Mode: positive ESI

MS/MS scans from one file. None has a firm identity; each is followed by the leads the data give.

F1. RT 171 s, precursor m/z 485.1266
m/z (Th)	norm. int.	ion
53.9033	30
96.8617	189
307.3734	42
317.0843	264	C11H18NaO9+
453.1020	278	C18H22NaO12+
485.1273	999	C19H26NaO13+ precursor
Which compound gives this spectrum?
Best ion formula, uncertain: C19H26NaO13+. Estimated probability 0.90.
Chance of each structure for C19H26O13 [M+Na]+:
  0.07 Saccharumoside C, COC(=O)c1cc(OC2OC(COC3OCC(O)(CO)C3O)C(O)C(O)C2O)ccc1O
  0.06 saccharumoside D, COC(=O)c1cc(OC2OC(CO)C(O)C(O)C2OC2OCC(O)(CO)C2O)ccc1O
  0.87 not listed

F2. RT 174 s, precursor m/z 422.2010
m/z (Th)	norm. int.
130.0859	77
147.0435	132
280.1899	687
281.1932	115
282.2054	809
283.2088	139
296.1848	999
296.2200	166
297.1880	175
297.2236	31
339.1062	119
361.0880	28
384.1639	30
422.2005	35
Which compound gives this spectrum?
Likely formula C18H28O10 ([M+NH4]+, ion C18H32NO10+). A better scan would help confirm this. Estimated probability 0.92.
Chance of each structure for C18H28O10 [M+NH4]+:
  0.06 CC(=CC=CCC(C)C(O)CC(=O)O)C(=O)OC1OC(CO)C(O)C(O)C1O
  0.04 CC(=CC=CCC(C)C(CC(=O)O)OC1OC(CO)C(O)C(O)C1O)C(=O)O
  0.90 not listed

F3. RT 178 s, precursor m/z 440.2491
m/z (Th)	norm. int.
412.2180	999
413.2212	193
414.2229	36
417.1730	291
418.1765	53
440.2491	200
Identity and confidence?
Neutral losses: C2H4 to 412.2180. Ranked ion formulas (unconfirmed): C19H38NO10+ (score 0.11, explains 42%). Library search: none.
